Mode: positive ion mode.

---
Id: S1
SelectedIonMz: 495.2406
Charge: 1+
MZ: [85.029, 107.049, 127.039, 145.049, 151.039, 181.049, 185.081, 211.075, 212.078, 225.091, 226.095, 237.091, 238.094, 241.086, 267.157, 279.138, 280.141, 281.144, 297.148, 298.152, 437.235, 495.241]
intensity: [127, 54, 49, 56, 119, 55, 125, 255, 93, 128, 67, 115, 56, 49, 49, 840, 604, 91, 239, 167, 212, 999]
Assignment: Ion formula C25H36NO9+; adduct and structure open. The selected precursor is its M+1 isotope peak. Retention 2.3 min.

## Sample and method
Listed for the study as a whole: Homo sapiens, environmental samples
Mass spectrometer: Orbitrap (Q-Exactive)
Study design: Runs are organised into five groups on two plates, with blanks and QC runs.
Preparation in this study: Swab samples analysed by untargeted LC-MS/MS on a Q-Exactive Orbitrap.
Material: swab
Accession: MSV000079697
